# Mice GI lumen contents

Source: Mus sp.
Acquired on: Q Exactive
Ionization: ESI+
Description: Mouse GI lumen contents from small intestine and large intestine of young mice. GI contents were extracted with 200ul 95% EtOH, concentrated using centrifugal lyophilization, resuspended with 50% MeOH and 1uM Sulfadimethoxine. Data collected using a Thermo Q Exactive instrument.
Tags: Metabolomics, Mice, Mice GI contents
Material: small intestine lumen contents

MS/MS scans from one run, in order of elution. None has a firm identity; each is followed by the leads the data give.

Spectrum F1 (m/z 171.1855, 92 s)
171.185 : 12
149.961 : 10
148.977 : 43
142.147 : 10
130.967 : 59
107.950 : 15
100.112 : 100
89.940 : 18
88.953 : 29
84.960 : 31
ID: Best ion formula, uncertain: C10H23N2+. Much of the strong signal is not assigned to this ion.

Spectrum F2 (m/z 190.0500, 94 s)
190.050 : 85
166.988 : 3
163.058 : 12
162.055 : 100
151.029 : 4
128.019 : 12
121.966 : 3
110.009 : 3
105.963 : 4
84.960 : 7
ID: C10H8NO3+; most likely C10H7NO3 as [M+H]+. No structure assigned. This scan alone may not settle the call. Confidence 0.80.
Candidates for C10H7NO3 [M+H]+, with the chance of each: Kynurenic acid, O=C(O)c1cc(=O)c2ccccc2[nH]1: 0.27; (8-hydroxyquinolin-2-yl) formate, O=COc1ccc2cccc(O)c2n1: 0.07; 4-acetyl-1,3-benzoxazole-2-carbaldehyde, CC(=O)c1cccc2oc(C=O)nc12: 0.04; something else: 0.62
Peak formulas, by exact mass: 190.050 precursor; 162.055 C9H8NO2+ (CO lost)

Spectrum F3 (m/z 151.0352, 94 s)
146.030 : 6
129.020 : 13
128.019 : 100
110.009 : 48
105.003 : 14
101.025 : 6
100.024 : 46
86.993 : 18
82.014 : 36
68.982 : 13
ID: Reads as magnesium adduct ion (MgC5H7N2O2+). Confidence 0.79.

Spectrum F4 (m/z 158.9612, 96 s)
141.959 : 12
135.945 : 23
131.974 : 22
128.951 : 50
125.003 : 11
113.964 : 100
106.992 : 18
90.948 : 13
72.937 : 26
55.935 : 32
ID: Reads as inorganic or metal-containing ion. Confidence 0.80.

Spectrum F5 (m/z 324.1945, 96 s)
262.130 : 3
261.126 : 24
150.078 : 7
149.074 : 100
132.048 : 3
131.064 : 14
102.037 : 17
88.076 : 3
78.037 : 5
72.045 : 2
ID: Ranked ion formulas (unconfirmed): C13H30N3O4S+ 0.45.

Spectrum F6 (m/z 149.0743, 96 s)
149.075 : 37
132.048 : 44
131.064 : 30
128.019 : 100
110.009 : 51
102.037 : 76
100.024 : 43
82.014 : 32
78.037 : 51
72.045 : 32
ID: Best ion formula, uncertain: C5H13N2OS+.

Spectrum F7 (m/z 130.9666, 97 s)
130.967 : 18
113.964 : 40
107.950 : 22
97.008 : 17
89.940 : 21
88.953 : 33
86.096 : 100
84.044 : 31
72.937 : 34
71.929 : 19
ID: Reads as iron adduct ion (FeC2H5NO2+). Confidence 0.97.

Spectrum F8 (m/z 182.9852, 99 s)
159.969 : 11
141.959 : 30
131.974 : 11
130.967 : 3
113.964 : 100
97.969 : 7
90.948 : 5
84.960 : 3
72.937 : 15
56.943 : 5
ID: Reads as inorganic or metal-containing ion. Confidence 0.80.

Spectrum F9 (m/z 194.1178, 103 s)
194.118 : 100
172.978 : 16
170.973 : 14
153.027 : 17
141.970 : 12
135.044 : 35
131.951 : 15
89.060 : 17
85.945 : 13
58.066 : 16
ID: The ion is C11H16NO2+. This scan alone may not settle the call.

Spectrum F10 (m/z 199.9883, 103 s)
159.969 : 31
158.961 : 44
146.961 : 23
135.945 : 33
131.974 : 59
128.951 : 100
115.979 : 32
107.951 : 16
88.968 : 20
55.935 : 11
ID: Reads as inorganic or metal-containing ion. Confidence 0.80.

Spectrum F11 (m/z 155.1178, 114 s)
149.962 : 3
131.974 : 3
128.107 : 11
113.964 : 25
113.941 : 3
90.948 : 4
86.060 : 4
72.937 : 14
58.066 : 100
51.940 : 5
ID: C8H15N2O+; most likely C8H14N2O as [M+H]+. No structure assigned. Confidence 0.80.
Candidates for C8H14N2O [M+H]+, with the chance of each: N-(2-cyanopropan-2-yl)-2-methylpropanamide, CC(C)C(=O)NC(C)(C)C#N: 0.09; N-(1-cyanopropyl)butanamide, CCCC(=O)NC(C#N)CC: 0.07; N-(1-cyanopropyl)-2-methylpropanamide, CCC(C#N)NC(=O)C(C)C: 0.06; something else: 0.78
Peak formulas, by exact mass: 128.107 C7H14NO+ (HCN lost); 86.060 C4H8NO+ (C4H7N lost); 58.066 C3H8N+ (C5H7NO lost)

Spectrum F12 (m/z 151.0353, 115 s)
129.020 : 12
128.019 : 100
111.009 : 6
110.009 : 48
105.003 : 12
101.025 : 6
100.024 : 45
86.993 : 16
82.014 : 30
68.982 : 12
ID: Reads as magnesium adduct ion (MgC5H7N2O2+). Confidence 0.79.

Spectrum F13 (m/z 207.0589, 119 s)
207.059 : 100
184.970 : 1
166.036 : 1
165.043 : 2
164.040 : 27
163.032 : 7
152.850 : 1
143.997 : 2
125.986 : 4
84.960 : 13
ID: Best ion formula, uncertain: C10H11N2OS+. This spectrum alone may not be enough to confirm it. Confidence 0.81.
Peak formulas, by exact mass: 207.059 precursor; 164.040 C8H8N2S+•; 163.032 C8H7N2S+ (C2H4O lost)

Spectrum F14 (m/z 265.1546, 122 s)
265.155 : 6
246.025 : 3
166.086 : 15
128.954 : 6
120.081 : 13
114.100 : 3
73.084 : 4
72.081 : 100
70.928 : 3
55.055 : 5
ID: [M+H]+ of C14H20N2O3; probably Valylphenylalanine, CC(C)C(N)C(=O)NC(Cc1ccccc1)C(=O)O or a near isomer. Likely class: Carboxylic acids and derivatives. Confidence 0.76.
Candidates for C14H20N2O3 [M+H]+, with the chance of each: Valylphenylalanine, CC(C)C(N)C(=O)NC(Cc1ccccc1)C(=O)O: 0.76; something else: 0.24
Peak formulas, by exact mass: 265.155 precursor; 166.086 C9H12NO2+ (C5H9NO lost); 120.081 C8H10N+ (C6H11NO3 lost); 72.081 C4H10N+ (C10H11NO3 lost); 55.055 C4H7+

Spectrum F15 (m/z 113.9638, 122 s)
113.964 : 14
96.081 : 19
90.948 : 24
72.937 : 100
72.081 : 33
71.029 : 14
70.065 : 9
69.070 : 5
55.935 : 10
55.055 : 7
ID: Reads as iron adduct ion (FeC2H4NO+). Confidence 0.97.
